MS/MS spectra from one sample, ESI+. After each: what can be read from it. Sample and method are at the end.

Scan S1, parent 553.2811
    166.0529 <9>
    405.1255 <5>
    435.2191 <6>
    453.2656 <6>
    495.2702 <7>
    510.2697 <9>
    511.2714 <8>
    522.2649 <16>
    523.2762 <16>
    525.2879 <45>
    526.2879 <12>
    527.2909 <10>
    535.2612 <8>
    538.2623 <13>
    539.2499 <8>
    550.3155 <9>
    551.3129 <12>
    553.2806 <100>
Precursor loses CO to 525.2879, CH2O to 523.2762, C2H2O to 511.2714. Retention 555 s.

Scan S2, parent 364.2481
    95.0886 <4>
    108.0456 <23> [C6H6NO+]
    110.0615 <10> [C6H8NO+]
    136.0396 <100> [C7H6NO2+]
    137.0436 <8>
    138.0525 <8>
    154.0485 <10>
    164.0325 <8>
    191.1784 <3>
    211.2084 <7> [C14H27O+]
    277.1612 <3>
    290.1778 <4>
    320.2545 <11>
    325.2167 <4>
    346.2356 <25> [C21H32NO3+ (H2O lost)]
    347.2398 <3>
    349.3238 <3>
    364.2488 <39> [precursor]
[M+H]+ of C21H33NO4; probably 2-hydroxy-5-(tetradecanoylamino)benzoic acid, CCCCCCCCCCCCCC(=O)Nc1ccc(O)c(C(=O)O)c1 or a near isomer. Likely class: Benzene and substituted derivatives. Estimated probability 0.74. Retention 671 s.
Chance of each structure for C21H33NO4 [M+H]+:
- 0.74 2-hydroxy-5-(tetradecanoylamino)benzoic acid, CCCCCCCCCCCCCC(=O)Nc1ccc(O)c(C(=O)O)c1
- 0.26 something else

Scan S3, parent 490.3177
    135.1190 <6> [C10H15+]
    136.0404 <6> [C7H6NO2+]
    148.0391 <5> [C8H6NO2+]
    166.0510 <6> [C8H8NO3+]
    178.0514 <3>
    196.0666 <4>
    219.2126 <4>
    242.1179 <15> [C15H16NO2+]
    243.1200 <4>
    256.1723 <4>
    260.1273 <5> [C15H18NO3+]
    326.2492 <5> [C22H32NO+]
    354.2433 <42> [C23H32NO2+]
    355.2458 <15>
    372.2533 <100> [C23H34NO3+]
    373.2568 <37>
    374.2607 <5>
    472.3040 <7> [C28H42NO5+ (H2O lost)]
C28H44NO6+; most likely C28H43NO6 as [M+H]+. No structure assigned. Estimated probability 0.81. Retention 517 s.

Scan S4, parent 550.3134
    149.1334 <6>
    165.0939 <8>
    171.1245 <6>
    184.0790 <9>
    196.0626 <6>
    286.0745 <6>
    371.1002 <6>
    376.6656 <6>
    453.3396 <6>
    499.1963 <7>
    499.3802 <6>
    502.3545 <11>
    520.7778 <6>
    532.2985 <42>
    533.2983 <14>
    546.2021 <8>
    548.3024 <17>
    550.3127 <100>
The ion is C31H45NNaO6+. Another ion of the same compound would help confirm this. Retention 532 s.

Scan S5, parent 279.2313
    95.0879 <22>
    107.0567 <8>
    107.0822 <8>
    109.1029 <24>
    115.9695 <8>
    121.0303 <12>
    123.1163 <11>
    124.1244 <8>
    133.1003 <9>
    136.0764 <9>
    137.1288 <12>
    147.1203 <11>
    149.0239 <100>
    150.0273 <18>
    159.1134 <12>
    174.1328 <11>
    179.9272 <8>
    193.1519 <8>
The ion is C18H31O2+. A better scan would help confirm this. Some main peaks are unassigned, so the spectrum may be mixed. Retention 672 s.

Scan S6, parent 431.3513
    109.1018 <9> [C8H13+]
    123.0779 <6>
    136.0396 <25>
    141.1283 <6> [C9H17O+]
    151.0754 <100> [C9H11O2+]
    154.0497 <7>
    177.0892 <12>
    179.1405 <6>
    205.1216 <6> [C13H17O2+]
    213.0433 <5>
    217.1226 <10> [C14H17O2+]
    221.1181 <7> [C13H17O3+]
    321.2374 <6>
    357.2808 <5> [C24H37O2+ (C4H10O lost)]
    373.1910 <6>
    398.2626 <9>
    429.3203 <6>
    431.3556 <6> [precursor]
Ion formula probably C28H47O3+. Estimated probability 0.53. Retention 653 s.

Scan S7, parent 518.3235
    104.1087 <56> [C5H14NO+]
    105.1125 <8>
    124.9985 <16>
    126.8859 <8>
    146.9825 <32> [C2H5NaO4P+]
    184.0737 <67>
    185.0784 <8>
    193.9790 <7>
    313.2729 <27> [C19H37O3+]
    449.1718 <7>
    449.2140 <8>
    459.2491 <100> [C21H41NaO7P+ (C3H9N lost)]
    460.2540 <18>
    460.2953 <10>
    461.2473 <17>
    479.3164 <7>
    501.2990 <8> [C24H47NaO7P+ (NH3 lost)]
    518.3243 <25> [precursor]
A weak lead: LPC 16:0, C24H50NO7P, [M+Na]+. Estimated probability 0.62. Retention 551 s.

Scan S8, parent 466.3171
    104.1097 <5>
    132.0583 <5>
    138.0571 <4> [C7H8NO2+]
    140.0688 <5>
    162.0535 <5>
    178.0465 <5>
    184.0694 <5>
    196.0566 <7>
    205.1606 <4> [C14H21O+]
    228.9689 <4>
    325.2737 <7> [C20H37O3+]
    330.2437 <63> [C21H32NO2+]
    331.2495 <14>
    332.2470 <6>
    348.2539 <100> [C21H34NO3+]
    348.3298 <10> [C23H42NO+]
    349.2604 <17> [C18H37O6+]
    350.2648 <5>
Ion formula probably C26H44NO6+. Estimated probability 0.56. Retention 532 s.

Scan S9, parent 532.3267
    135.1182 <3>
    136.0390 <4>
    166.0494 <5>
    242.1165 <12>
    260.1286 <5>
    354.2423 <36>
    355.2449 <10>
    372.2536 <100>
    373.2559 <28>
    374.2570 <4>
Tentative formulas, best first: C30H46NO7+ (100% of fragment height). Retention 578 s.

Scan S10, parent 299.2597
    95.0871 <45> [C7H11+]
    105.0704 <23> [C8H9+]
    107.0863 <34> [C8H11+]
    109.1019 <52> [C8H13+]
    119.0867 <21> [C9H11+]
    121.1010 <17> [C9H13+]
    123.1177 <65> [C9H15+]
    133.1009 <37> [C10H13+]
    135.1187 <18> [C10H15+]
    141.1275 <100> [C9H17O+]
    147.1168 <30> [C11H15+]
    149.1315 <14> [C11H17+]
    161.1324 <28> [C12H17+]
    163.1469 <18>
    169.1581 <20> [C11H21O+]
    235.2413 <20> [C17H31+ (CH2O2 + H2O lost)]
    245.2260 <24> [C18H29+ (3 H2O lost)]
    253.2539 <19> [C17H33O+ (CH2O2 lost)]
Ion formula probably C18H35O3+. A better scan would help confirm this. Estimated probability 0.88. Retention 641 s.

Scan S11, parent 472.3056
    119.0832 <12>
    122.0712 <9>
    135.0339 <17>
    160.0402 <29> [C9H6NO2+]
    161.0544 <15>
    178.0497 <77> [C9H8NO3+]
    179.0562 <14>
    196.0604 <100> [C9H10NO4+]
    197.0574 <25>
    207.1800 <9>
    235.1025 <9>
    299.2571 <30> [C18H35O3+]
    300.2613 <13>
    372.2654 <10>
    412.2874 <14> [C26H38NO3+ (C2H4O2 lost)]
    454.2878 <10>
    455.3474 <10>
    472.3033 <19> [precursor]
Ion formula probably C28H42NO5+. Estimated probability 0.57. Retention 560 s.
Chance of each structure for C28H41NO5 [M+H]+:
- 0.07 CCCCCCCCCCC(C)OC(=O)C1=C(C)NC(C)=C(C(=O)O)C1c1ccccc1OC
- 0.03 4,6'-anhydrooxysporidinone, CCC(C)CC(C)C=C(C)C1OC(c2c3c(cn(C)c2=O)C2(O)CCC(=O)CC2O3)CCC1C
- 0.90 something else

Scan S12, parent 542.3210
    104.1086 <45> [C5H14NO+]
    125.0022 <15>
    146.9813 <18> [C2H5NaO4P+]
    159.1137 <16>
    166.0516 <15> [C8H8NO3+]
    184.0727 <100>
    185.0750 <16>
    240.0955 <12>
    258.0572 <12>
    335.2533 <12>
    337.2701 <22>
    339.2973 <15>
    483.2501 <51> [C23H41NaO7P+ (C3H9N lost)]
    484.2553 <13>
    485.2505 <15>
    492.3106 <19>
    520.3420 <22>
    542.3276 <18> [precursor]
Ion formula probably C26H50NNaO7P+. Another ion of the same compound would help confirm this. Estimated probability 0.79. Retention 533 s.

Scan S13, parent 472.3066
    132.0454 <6> [C8H6NO+]
    134.0607 <12> [C8H8NO+]
    135.0605 <6>
    144.0620 <5>
    154.0498 <9> [C7H8NO3+]
    160.0388 <22> [C9H6NO2+]
    161.0403 <5>
    165.0918 <5> [C10H13O2+]
    178.0502 <30> [C9H8NO3+]
    180.0615 <5>
    196.0603 <100> [C9H10NO4+]
    197.0630 <12>
    265.0913 <5>
    285.1505 <7> [C18H21O3+]
    299.2612 <8> [C18H35O3+]
    372.2538 <5> [C23H34NO3+]
    373.2666 <5>
    472.3034 <29> [precursor]
Ion formula probably C28H42NO5+. Estimated probability 0.55. Retention 558 s.

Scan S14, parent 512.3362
    104.1079 <32> [C5H14NO+]
    135.1173 <21> [C10H15+]
    136.0382 <35> [C7H6NO2+]
    149.1322 <33> [C11H17+]
    154.0489 <21> [C7H8NO3+]
    159.1166 <26> [C12H15+]
    163.1480 <25> [C12H19+]
    177.1268 <41> [C12H17O+]
    191.1418 <24> [C13H19O+]
    236.0914 <61> [C12H14NO4+]
    304.1556 <21> [C17H22NO4+]
    323.2730 <39> [C24H35+]
    339.2866 <36>
    341.2831 <57> [C24H37O+]
    342.2868 <22>
    492.3062 <41>
    494.3250 <100> [C31H44NO4+ (H2O lost)]
    495.3249 <29>
C31H46NO5+; most likely C31H45NO5 as [M+H]+. No structure assigned. Likely class: Steroids and steroid derivatives. A better scan would help confirm this. Estimated probability 0.85. Retention 624 s.
Chance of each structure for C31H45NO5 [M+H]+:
- 0.16 CC(CCC(=O)Nc1ccc(O)c(C(=O)O)c1)C1CCC2C3CCC4CC(O)CCC4(C)C3CCC12C (in silico)
- 0.04 CC(CCC(=O)Nc1ccc(O)c(C(=O)O)c1)C1CCC2C3C(O)CC4CCCCC4(C)C3CCC12C
- 0.80 something else

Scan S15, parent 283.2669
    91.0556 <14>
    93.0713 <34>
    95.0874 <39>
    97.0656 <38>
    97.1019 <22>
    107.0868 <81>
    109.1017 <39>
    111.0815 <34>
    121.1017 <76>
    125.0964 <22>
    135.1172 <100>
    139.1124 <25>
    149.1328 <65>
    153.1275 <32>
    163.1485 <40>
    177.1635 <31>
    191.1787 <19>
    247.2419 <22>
Fragments with one fitting formula: 97.1019 C7H13+, 95.0874 C7H11+. Retention 621 s.

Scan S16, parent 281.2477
    91.0541 <45> [C7H7+]
    93.0702 <84> [C7H9+]
    95.0858 <96> [C7H11+]
    97.0649 <40> [C6H9O+]
    105.0713 <37> [C8H9+]
    107.0864 <66> [C8H11+]
    109.1016 <100> [C8H13+]
    111.1162 <34> [C8H15+]
    121.0283 <40>
    121.0994 <84>
    133.1000 <56> [C10H13+]
    135.1179 <83> [C10H15+]
    139.1107 <79> [C9H15O+]
    141.1281 <35> [C9H17O+]
    149.0246 <84>
    149.1326 <63> [C11H17+]
    153.1293 <57> [C10H17O+]
    163.1472 <58> [C12H19+]
Ion formula probably C18H33O2+. Estimated probability 0.76. Retention 642 s.

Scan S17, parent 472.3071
    109.0631 <11>
    135.0344 <14>
    160.0390 <48> [C9H6NO2+]
    161.0417 <27>
    167.0462 <10>
    178.0487 <67> [C9H8NO3+]
    196.0600 <100> [C9H10NO4+]
    197.0624 <13>
    299.2592 <36> [C18H35O3+]
    300.2550 <19> [C17H34NO3+]
    364.0533 <10>
    372.2583 <17> [C23H34NO3+]
    396.2604 <12>
    412.3025 <11>
    413.2718 <10> [C26H37O4+ (C2H5NO lost)]
    454.2930 <18> [C28H40NO4+ (H2O lost)]
    456.3276 <11>
    472.3053 <53> [precursor]
Ion formula probably C28H42NO5+. Estimated probability 0.54. Retention 554 s.
Chance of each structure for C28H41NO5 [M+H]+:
- 0.14 CCCCCCCCCCC(C)OC(=O)C1=C(C)NC(C)=C(C(=O)O)C1c1ccccc1OC
- 0.04 4,6'-anhydrooxysporidinone, CCC(C)CC(C)C=C(C)C1OC(c2c3c(cn(C)c2=O)C2(O)CCC(=O)CC2O3)CCC1C
- 0.82 something else

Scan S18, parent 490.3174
    121.1032 <4> [C9H13+]
    136.0402 <5> [C7H6NO2+]
    148.0395 <7> [C8H6NO2+]
    154.0510 <4>
    162.0984 <3>
    166.0492 <5> [C8H8NO3+]
    174.0515 <4>
    219.2104 <4>
    242.1175 <18> [C15H16NO2+]
    243.1207 <5>
    256.1684 <4>
    260.1274 <5> [C15H18NO3+]
    326.2458 <4>
    354.2423 <39> [C23H32NO2+]
    355.2495 <10> [C20H35O5+]
    372.2536 <100> [C23H34NO3+]
    373.2565 <25>
C28H44NO6+; most likely C28H43NO6 as [M+H]+. No structure assigned. Estimated probability 0.81. Retention 515 s.

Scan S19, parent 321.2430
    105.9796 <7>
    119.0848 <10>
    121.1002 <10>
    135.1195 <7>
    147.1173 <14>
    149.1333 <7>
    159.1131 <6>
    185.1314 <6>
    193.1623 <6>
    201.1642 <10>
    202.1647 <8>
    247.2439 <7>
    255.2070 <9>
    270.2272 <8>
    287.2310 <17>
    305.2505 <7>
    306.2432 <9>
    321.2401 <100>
Ion formula probably C20H33O3+. Retention 641 s.

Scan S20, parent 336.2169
    95.0839 <5>
    108.0466 <17> [C6H6NO+]
    109.0442 <5>
    109.1001 <11> [C8H13+]
    110.0599 <15> [C6H8NO+]
    111.0635 <6>
    136.0392 <100> [C7H6NO2+]
    137.0415 <14>
    154.0491 <12> [C7H8NO3+]
    164.0352 <8> [C8H6NO3+]
    234.1169 <7>
    248.1184 <6>
    251.0705 <6>
    292.2255 <7> [C18H30NO2+ (CO2 lost)]
    318.2056 <36> [C19H28NO3+ (H2O lost)]
    318.2534 <5>
    319.2064 <6>
    336.2178 <21> [precursor]
[M+H]+ of C19H29NO4; a weak lead is 5-(dodecanoylamino)-2-hydroxybenzoic acid, CCCCCCCCCCCC(=O)Nc1ccc(O)c(C(=O)O)c1 or something close to it. Likely class: Benzene and substituted derivatives. Estimated probability 0.59. Retention 603 s.
Chance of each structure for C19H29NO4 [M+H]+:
- 0.59 5-(dodecanoylamino)-2-hydroxybenzoic acid, CCCCCCCCCCCC(=O)Nc1ccc(O)c(C(=O)O)c1
- 0.41 something else

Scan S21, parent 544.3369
    101.0773 <6>
    104.1075 <23> [C5H14NO+]
    125.8487 <6>
    146.9827 <16> [C2H5NaO4P+]
    184.0738 <6>
    208.0021 <7>
    279.1598 <7>
    339.2914 <19>
    340.2883 <7> [C20H38NO3+]
    407.2198 <6>
    429.6833 <9>
    442.2387 <7> [C20H38NNaO6P+]
    476.2114 <6>
    485.2617 <100> [C23H43NaO7P+ (C3H9N lost)]
    486.2694 <43>
    487.2697 <13>
    510.0959 <13>
    544.3350 <12> [precursor]
Ion formula probably C26H52NNaO7P+. Likely class: Glycerophospholipids. Estimated probability 0.58. Retention 565 s.

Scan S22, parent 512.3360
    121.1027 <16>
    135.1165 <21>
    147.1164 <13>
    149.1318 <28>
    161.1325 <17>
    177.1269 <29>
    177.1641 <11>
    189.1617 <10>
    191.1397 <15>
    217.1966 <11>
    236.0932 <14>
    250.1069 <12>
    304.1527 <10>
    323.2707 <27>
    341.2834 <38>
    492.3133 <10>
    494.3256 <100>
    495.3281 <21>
Precursor loses H2O to 494.3256. Fragments with one fitting formula: 121.1027 C9H13+. Tentative formulas, best first: C26H46N3O7+ (100% of fragment height). Retention 632 s.

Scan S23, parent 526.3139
    104.1081 <12> [C5H14NO+]
    124.9971 <11>
    155.0110 <14> [C3H8O5P+]
    173.0202 <17> [C3H10O6P+]
    184.0730 <93> [C5H15NO4P+]
    258.1044 <10>
    267.2688 <8> [C18H35O+]
    323.2793 <11>
    341.3050 <100> [C21H41O3+]
    342.3096 <38>
    354.2999 <16> [C21H40NO3+]
    489.2757 <25>
    490.2732 <14>
    491.2814 <11> [C24H44O8P+ (H2O + NH3 lost)]
    494.3268 <18>
    506.3509 <9>
    507.2829 <29>
    508.2882 <9>
A weak lead: LPS 18:0, C24H48NO9P, [M+H]+. Estimated probability 0.53. Retention 613 s.

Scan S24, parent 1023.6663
    203.1763 <4>
    323.2758 <7> [C24H35+]
    330.1717 <4> [C19H24NO4+]
    339.2905 <8> [C21H39O3+]
    341.2823 <21>
    342.2863 <7>
    348.2498 <3>
    494.3247 <100> [C31H44NO4+]
    495.3296 <40>
    496.3313 <6>
    512.3360 <65>
    513.3409 <29>
    514.3433 <5>
Ion formula probably C62H91N2O10+. Likely class: Steroids and steroid derivatives. Estimated probability 0.90. Retention 612 s.

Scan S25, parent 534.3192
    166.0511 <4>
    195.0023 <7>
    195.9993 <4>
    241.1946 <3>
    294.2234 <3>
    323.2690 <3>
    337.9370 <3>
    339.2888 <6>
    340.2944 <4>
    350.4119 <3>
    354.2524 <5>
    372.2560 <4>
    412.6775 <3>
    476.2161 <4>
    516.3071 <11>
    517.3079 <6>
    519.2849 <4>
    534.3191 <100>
The ion is C31H45NNaO5+. Another ion of the same compound would help confirm this. Retention 611 s.

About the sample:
Organism: Homo sapiens
Acquired on: maXis
Study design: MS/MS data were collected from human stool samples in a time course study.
Material: stool
Method: maXis instrument, MS/MS
Data set: Human Stool Study from Human Stool
